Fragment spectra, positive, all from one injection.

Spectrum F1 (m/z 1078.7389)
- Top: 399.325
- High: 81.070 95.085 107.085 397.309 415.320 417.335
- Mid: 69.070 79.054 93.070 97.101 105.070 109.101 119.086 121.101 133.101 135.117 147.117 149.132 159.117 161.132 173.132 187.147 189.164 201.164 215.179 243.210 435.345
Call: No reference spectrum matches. No formula scored well. Fragments with one fitting formula: 173.132 C13H17+, 161.132 C12H17+, 159.117 C12H15+, 149.132 C11H17+, 147.117 C11H15+, 135.117 C10H15+, 121.101 C9H13+, 119.086 C9H11+, 109.101 C8H13+, 107.085 C8H11+, 105.070 C8H9+, 97.101 C7H13+, 95.085 C7H11+, 93.070 C7H9+, 81.070 C6H9+, 79.054 C6H7+, 69.070 C5H9+. RT = 7.0 min

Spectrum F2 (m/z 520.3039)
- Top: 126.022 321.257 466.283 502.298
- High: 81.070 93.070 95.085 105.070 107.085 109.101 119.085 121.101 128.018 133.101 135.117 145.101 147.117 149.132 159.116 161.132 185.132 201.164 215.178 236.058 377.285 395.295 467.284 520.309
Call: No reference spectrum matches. No formula scored well. Fragments with one fitting formula: 161.132 C12H17+, 159.116 C12H15+, 149.132 C11H17+, 147.117 C11H15+, 145.101 C11H13+, 135.117 C10H15+, 121.101 C9H13+, 119.085 C9H11+, 109.101 C8H13+, 107.085 C8H11+, 105.070 C8H9+, 95.085 C7H11+, 93.070 C7H9+, 81.070 C6H9+. RT = 6.6 min

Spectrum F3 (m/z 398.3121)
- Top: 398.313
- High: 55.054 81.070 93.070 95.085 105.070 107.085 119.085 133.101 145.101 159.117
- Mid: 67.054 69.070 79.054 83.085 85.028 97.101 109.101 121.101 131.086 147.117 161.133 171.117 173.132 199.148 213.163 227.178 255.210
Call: Ion formula probably C27H41O2+. What was isolated is the M+1 isotope of that ion. Estimated probability 0.66. RT = 7.0 min

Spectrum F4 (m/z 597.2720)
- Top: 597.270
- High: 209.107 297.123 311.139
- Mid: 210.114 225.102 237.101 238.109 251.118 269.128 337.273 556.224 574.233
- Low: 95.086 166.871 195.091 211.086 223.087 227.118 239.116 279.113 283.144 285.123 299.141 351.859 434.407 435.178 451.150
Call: Ion formula probably C34H37N4O6+. A better scan would help confirm this. Estimated probability 0.72. RT = 6.6 min.
Annotated peaks: 95.086 C7H11+; 195.091 C13H11N2+; 209.107 C14H13N2+; 210.114 C14H14N2+•; 211.086 C13H11N2O+; 223.087 C14H11N2O+; 225.102 C14H13N2O+; 227.118 C14H15N2O+; 237.101 C15H13N2O+; 238.109 C15H14N2O+•; 251.118 C16H15N2O+; 269.128 C16H17N2O2+; 279.113 C17H15N2O2+; 283.144 C17H19N2O2+; 285.123 C16H17N2O3+; 297.123 C17H17N2O3+; 311.139 C18H19N2O3+; 597.270 C34H37N4O6+ precursor

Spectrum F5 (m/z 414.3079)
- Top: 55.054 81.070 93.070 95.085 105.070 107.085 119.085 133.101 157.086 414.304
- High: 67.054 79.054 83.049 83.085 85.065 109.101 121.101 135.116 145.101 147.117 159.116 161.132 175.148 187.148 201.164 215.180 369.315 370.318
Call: Composition C27H41O3+; not identified further. What was isolated is the M+1 isotope of that ion. Estimated probability 0.95. RT = 7.0 min

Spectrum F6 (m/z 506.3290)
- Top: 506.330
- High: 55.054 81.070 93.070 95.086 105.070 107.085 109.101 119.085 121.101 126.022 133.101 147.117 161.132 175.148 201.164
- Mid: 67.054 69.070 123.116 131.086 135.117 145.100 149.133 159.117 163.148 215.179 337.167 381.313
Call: Tentatively 3alpha,7alpha-dihydroxy-5beta-cholestan-26-oyl taurine, CC(CCCC(C)C1CCC2C3C(O)CC4CC(O)CCC4(C)C3CCC12C)C(=O)NCCS(=O)(=O)O or a related isomer (C29H51NO6S, [M+H-2H2O]+). Estimated probability 0.50. RT = 8.7 min.
Annotated peaks: 55.054 C4H7+; 67.054 C5H7+; 69.070 C5H9+; 81.070 C6H9+; 93.070 C7H9+; 95.086 C7H11+; 105.070 C8H9+; 107.085 C8H11+; 109.101 C8H13+; 119.085 C9H11+; 121.101 C9H13+; 123.116 C9H15+; 126.022 C2H8NO3S+; 131.086 C10H11+; 135.117 C10H15+; 145.100 C11H13+; 147.117 C11H15+; 149.133 C11H17+; 159.117 C12H15+; 161.132 C12H17+; 163.148 C12H19+; 175.148 C13H19+; 201.164 C15H21+; 215.179 C16H23+; 381.313 C27H41O+; 506.330 C29H48NO4S+ precursor
Structure candidates for C29H51NO6S [M+H-2H2O]+, most likely first: 3alpha,7alpha-dihydroxy-5beta-cholestan-26-oyl taurine, CC(CCCC(C)C1CCC2C3C(O)CC4CC(O)CCC4(C)C3CCC12C)C(=O)NCCS(=O)(=O)O: 39%; other: 61%

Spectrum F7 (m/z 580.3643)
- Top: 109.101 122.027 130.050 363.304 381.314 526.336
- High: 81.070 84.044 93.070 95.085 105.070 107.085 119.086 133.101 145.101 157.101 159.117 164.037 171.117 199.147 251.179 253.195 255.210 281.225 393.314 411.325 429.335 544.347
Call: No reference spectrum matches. Formula candidates: C32H54NO6S+ (score 0.11, explains 100%). Fragments with one fitting formula: 171.117 C13H15+, 159.117 C12H15+, 157.101 C12H13+, 145.101 C11H13+, 130.050 C5H8NO3+, 119.086 C9H11+, 109.101 C8H13+, 107.085 C8H11+, 105.070 C8H9+, 95.085 C7H11+, 93.070 C7H9+, 84.044 C4H6NO+, 81.070 C6H9+. RT = 6.4 min

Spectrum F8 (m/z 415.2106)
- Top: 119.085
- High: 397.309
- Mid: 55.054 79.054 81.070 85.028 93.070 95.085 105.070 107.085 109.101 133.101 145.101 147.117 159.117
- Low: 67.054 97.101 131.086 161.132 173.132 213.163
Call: Ion formula probably C24H31O6+. Estimated probability 0.84. RT = 6.4 min.
Annotated peaks: 55.054 C4H7+; 79.054 C6H7+; 81.070 C6H9+; 85.028 C4H5O2+; 93.070 C7H9+; 95.085 C7H11+; 105.070 C8H9+; 107.085 C8H11+; 109.101 C8H13+; 119.085 C9H11+; 145.101 C11H13+; 147.117 C11H15+; 159.117 C12H15+

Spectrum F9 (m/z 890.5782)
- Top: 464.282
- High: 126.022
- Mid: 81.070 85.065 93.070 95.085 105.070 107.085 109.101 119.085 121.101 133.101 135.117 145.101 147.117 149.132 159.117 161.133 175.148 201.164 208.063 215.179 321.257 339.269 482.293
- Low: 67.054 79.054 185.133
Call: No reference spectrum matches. No formula scored well. Fragments with one fitting formula: 161.133 C12H17+, 159.117 C12H15+, 149.132 C11H17+, 147.117 C11H15+, 145.101 C11H13+, 135.117 C10H15+, 121.101 C9H13+, 119.085 C9H11+, 109.101 C8H13+, 107.085 C8H11+, 105.070 C8H9+, 95.085 C7H11+, 93.070 C7H9+, 81.070 C6H9+. RT = 6.3 min

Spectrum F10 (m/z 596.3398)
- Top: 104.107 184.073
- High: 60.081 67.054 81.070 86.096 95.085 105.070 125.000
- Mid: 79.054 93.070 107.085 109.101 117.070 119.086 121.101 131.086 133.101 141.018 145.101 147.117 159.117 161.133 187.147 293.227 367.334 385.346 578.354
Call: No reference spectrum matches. Formula candidates: C31H50NO10+ (score 0.13, explains 95%). Fragments with one fitting formula: 161.133 C12H17+, 159.117 C12H15+, 147.117 C11H15+, 145.101 C11H13+, 131.086 C10H11+, 121.101 C9H13+, 119.086 C9H11+, 117.070 C9H9+, 109.101 C8H13+, 107.085 C8H11+, 105.070 C8H9+, 104.107 C5H14NO+, 95.085 C7H11+, 93.070 C7H9+, 86.096 C5H12N+, 81.070 C6H9+, 79.054 C6H7+, 67.054 C5H7+, 60.081 C3H10N+. RT = 7.7 min

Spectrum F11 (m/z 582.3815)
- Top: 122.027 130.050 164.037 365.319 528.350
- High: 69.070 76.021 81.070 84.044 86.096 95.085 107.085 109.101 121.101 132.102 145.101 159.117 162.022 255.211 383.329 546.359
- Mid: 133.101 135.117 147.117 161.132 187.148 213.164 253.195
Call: C32H56NO6S+; most likely C32H55NO6S as [M+H]+. No structure assigned. A better scan would help confirm this. Estimated probability 0.82. RT = 7.0 min.
Annotated peaks: 69.070 C5H9+; 76.021 C2H6NS+; 81.070 C6H9+; 84.044 C4H6NO+; 86.096 C5H12N+; 95.085 C7H11+; 107.085 C8H11+; 109.101 C8H13+; 121.101 C9H13+; 122.027 C3H8NO2S+; 130.050 C5H8NO3+; 132.102 C6H14NO2+; 135.117 C10H15+; 145.101 C11H13+; 147.117 C11H15+; 159.117 C12H15+; 161.132 C12H17+; 162.022 C5H8NO3S+; 164.037 C5H10NO3S+; 187.148 C14H19+; 213.164 C16H21+; 253.195 C19H25+; 255.211 C19H27+; 365.319 C27H41+; 383.329 C27H43O+; 528.350 C32H50NO3S+ loss of 3 H2O; 546.359 C32H52NO4S+ loss of 2 H2O

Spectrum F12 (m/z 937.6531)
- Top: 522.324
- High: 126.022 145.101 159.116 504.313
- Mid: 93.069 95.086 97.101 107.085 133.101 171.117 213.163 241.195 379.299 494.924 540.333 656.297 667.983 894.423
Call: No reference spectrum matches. No formula scored well. Fragments with one fitting formula: 171.117 C13H15+, 159.116 C12H15+, 145.101 C11H13+, 107.085 C8H11+, 97.101 C7H13+, 93.069 C7H9+. RT = 6.9 min

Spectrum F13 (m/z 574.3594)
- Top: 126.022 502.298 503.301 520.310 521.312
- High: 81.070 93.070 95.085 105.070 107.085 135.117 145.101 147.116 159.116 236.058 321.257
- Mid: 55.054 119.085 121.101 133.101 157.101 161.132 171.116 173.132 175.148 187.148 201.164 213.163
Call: C29H53N2O7S+; most likely C29H49NO7S as [M+NH4]+. No structure assigned. Class: Steroids and steroid derivatives. What was isolated is the M+1 isotope of that ion. Estimated probability 0.85. RT = 6.7 min

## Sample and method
Organism: Mus musculus
Mass spectrometer: Q Exactive
Extract: 70% methanol
Material: gallbladder
Project: BAAT knockout mouse metabolome
